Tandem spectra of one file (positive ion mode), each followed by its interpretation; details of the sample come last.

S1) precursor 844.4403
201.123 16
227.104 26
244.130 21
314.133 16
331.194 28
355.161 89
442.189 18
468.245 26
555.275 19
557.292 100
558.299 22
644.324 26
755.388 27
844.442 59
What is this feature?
Best ion formula, uncertain: C36H62N9O14+. Retention time: 191 s.

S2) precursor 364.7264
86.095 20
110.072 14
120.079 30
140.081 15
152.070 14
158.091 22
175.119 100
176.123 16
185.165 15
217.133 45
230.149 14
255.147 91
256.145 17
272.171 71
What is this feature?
Low-mass fragments fit 152.070 C8H10NO2+. Retention time: 192 s.

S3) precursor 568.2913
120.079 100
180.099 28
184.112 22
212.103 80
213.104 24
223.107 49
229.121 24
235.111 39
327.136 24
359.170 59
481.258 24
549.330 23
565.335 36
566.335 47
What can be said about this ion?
Unassigned. Retention time: 254 s.

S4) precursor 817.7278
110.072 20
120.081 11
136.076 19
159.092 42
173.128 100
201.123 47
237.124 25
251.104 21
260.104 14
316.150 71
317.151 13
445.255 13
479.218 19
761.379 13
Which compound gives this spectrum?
Low-mass fragments fit 173.128 C8H17N2O2+, 136.076 C8H10NO+. Often a marker: 136.076 (tyrosine immonium); isomers are possible. Retention time: 252 s.

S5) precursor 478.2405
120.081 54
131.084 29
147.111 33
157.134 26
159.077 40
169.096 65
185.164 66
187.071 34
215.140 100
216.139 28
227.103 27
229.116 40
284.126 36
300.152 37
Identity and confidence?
Low-mass fragments fit 159.077 C6H11N2O3+, 120.081 C8H10N+. Often a marker: 120.081 (phenylalanine immonium); isomers are possible. Retention time: 186 s.

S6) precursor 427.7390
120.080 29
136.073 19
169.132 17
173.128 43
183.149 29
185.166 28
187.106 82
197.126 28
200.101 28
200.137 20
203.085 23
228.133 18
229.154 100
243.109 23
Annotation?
Low-mass fragments fit 173.128 C8H17N2O2+. Retention time: 189 s.

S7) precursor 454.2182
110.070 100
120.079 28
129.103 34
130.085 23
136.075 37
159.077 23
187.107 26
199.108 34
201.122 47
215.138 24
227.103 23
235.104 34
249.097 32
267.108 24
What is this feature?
Low-mass fragments fit 136.075 C8H10NO+. Often a marker: 136.075 (tyrosine immonium); isomers are possible. Retention time: 180 s.

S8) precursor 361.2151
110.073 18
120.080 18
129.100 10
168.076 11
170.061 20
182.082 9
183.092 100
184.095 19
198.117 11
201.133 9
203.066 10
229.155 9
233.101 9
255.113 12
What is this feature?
Low-mass fragments fit 120.080 C8H10N+. Often a marker: 120.080 (phenylalanine immonium); isomers are possible. Retention time: 194 s.

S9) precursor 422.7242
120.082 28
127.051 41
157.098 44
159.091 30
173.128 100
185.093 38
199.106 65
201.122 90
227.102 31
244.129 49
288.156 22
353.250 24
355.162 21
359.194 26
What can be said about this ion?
Low-mass fragments fit 173.128 C8H17N2O2+, 159.091 C10H11N2+. Often a marker: 159.091 (tryptophan immonium); isomers are possible. Retention time: 191 s.

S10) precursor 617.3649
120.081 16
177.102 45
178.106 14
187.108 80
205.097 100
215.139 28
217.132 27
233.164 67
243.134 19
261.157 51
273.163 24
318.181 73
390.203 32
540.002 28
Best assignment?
Low-mass fragments fit 120.081 C8H10N+. Often a marker: 120.081 (phenylalanine immonium); isomers are possible. Retention time: 232 s.

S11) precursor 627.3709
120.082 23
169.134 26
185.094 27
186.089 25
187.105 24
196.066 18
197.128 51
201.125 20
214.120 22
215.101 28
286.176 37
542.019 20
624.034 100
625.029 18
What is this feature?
Low-mass fragments fit 169.134 C9H17N2O+. Retention time: 197 s.

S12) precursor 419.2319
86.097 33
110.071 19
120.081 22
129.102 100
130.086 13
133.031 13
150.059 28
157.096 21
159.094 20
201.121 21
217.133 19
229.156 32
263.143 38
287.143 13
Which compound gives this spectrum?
Low-mass fragments fit 129.102 C6H13N2O+, 120.081 C8H10N+, 110.071 C5H8N3+. Often a marker: 120.081 (phenylalanine immonium), 110.071 (histidine immonium); isomers are possible. Retention time: 180 s.

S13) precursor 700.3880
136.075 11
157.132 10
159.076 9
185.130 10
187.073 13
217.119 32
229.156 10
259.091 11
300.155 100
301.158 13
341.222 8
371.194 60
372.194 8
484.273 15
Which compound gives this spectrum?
Low-mass fragments fit 159.076 C6H11N2O3+, 136.075 C8H10NO+. Retention time: 203 s.

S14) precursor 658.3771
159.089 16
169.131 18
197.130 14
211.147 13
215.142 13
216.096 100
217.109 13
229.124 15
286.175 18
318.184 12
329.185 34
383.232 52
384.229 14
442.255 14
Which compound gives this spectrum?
Likely formula C29H51N7O10 ([M+H]+, ion C29H52N7O10+). Class: Polypeptides. A better scan would help confirm this. Retention time: 183 s.

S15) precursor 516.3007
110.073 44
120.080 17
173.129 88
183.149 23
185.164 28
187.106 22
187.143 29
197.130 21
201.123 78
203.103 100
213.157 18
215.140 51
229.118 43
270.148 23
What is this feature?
Low-mass fragments fit 120.080 C8H10N+. Often a marker: 120.080 (phenylalanine immonium); isomers are possible. Retention time: 188 s.

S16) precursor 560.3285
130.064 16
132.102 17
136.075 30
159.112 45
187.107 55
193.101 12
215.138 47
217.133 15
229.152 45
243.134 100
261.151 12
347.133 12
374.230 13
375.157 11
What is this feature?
Best ion formula, uncertain: C25H46N5O9+. Retention time: 213 s.
Candidates for C25H45N5O9 [M+H]+, with the chance of each: CCC(C)C(NC(=O)C(NC(=O)C(CC(C)C)NC(=O)C(N)CCC(=O)O)C(C)C)C(=O)NC(CO)C(=O)O, p=15% | not listed, p=85%

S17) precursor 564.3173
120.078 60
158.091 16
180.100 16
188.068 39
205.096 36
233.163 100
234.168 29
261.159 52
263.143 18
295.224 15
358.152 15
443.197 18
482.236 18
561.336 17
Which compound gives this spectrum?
Best ion formula, uncertain: C31H42N5O5+. Retention time: 245 s.

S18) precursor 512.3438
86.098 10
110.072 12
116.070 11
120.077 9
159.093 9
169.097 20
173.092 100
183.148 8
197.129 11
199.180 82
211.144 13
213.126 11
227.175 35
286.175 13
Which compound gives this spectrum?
Low-mass fragments fit 173.092 C7H13N2O3+, 169.097 C8H13N2O2+, 116.070 C5H10NO2+. Retention time: 205 s.

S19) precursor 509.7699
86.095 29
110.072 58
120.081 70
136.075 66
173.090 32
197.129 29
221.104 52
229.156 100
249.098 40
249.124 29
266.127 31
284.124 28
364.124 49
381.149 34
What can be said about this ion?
Low-mass fragments fit 120.081 C8H10N+, 110.072 C5H8N3+. Often a marker: 120.081 (phenylalanine immonium), 110.072 (histidine immonium); isomers are possible. Retention time: 186 s.

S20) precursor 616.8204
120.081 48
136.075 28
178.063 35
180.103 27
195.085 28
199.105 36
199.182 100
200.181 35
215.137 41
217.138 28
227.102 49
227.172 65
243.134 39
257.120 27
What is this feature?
Low-mass fragments fit 136.075 C8H10NO+, 120.081 C8H10N+. Often a marker: 136.075 (tyrosine immonium), 120.081 (phenylalanine immonium); isomers are possible. Retention time: 220 s.

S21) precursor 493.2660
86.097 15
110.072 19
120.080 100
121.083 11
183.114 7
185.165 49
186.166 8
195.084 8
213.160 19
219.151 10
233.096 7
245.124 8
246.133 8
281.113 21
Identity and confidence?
Best ion formula, uncertain: C24H37N4O7+. Retention time: 185 s.

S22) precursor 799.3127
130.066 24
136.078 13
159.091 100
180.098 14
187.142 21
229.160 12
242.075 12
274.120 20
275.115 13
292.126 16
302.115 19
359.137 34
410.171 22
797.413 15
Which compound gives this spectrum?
Low-mass fragments fit 159.091 C10H11N2+. Often a marker: 159.091 (tryptophan immonium); isomers are possible. Retention time: 210 s.

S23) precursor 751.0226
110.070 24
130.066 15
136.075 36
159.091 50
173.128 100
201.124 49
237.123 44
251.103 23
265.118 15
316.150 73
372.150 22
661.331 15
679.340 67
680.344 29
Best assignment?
Low-mass fragments fit 173.128 C8H17N2O2+, 159.091 C10H11N2+, 136.075 C8H10NO+, 110.070 C5H8N3+. Often a marker: 159.091 (tryptophan immonium), 136.075 (tyrosine immonium), 110.070 (histidine immonium); isomers are possible. Retention time: 249 s.

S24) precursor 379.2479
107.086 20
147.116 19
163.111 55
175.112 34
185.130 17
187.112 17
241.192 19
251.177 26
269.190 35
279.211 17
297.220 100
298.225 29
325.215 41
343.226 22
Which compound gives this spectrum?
Neutral losses: 2 H2O to 343.226. Likely formula C22H34O5 ([M+H]+, ion C22H35O5+). Class: Steroids and steroid derivatives. Retention time: 249 s.

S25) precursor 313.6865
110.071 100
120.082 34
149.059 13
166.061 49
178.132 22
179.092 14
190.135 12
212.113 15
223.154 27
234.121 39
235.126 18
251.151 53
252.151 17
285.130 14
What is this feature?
Low-mass fragments fit 110.071 C5H8N3+. Often a marker: 110.071 (histidine immonium); isomers are possible. Retention time: 217 s.

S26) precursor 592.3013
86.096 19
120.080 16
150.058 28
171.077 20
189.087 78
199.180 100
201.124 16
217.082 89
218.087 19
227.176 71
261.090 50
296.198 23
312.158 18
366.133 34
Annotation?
Low-mass fragments fit 86.096 C5H12N+. Often a marker: 86.096 (leucine or isoleucine immonium); isomers are possible. Retention time: 179 s.

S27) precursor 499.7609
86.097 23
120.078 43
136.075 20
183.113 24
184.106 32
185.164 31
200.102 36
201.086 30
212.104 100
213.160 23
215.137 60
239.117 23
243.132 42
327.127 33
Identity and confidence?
Low-mass fragments fit 86.097 C5H12N+. Often a marker: 86.097 (leucine or isoleucine immonium); isomers are possible. Retention time: 195 s.

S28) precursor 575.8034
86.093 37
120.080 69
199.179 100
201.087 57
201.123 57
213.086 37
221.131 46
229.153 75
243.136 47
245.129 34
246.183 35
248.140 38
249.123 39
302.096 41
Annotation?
Low-mass fragments fit 120.080 C8H10N+. Often a marker: 120.080 (phenylalanine immonium); isomers are possible. Retention time: 200 s.

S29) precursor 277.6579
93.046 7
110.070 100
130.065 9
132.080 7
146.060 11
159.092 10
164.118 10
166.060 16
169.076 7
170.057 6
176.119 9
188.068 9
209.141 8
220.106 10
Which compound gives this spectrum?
No confident match or formula. Retention time: 182 s.

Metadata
Sample origin: Mus musculus
Instrument: impact
Run details: method: C18 RP-UHPLC, Bruker Maxis Impact, positive ESI; health: healthy; extract: methanol-water (1:1); material: caecum tissue
Data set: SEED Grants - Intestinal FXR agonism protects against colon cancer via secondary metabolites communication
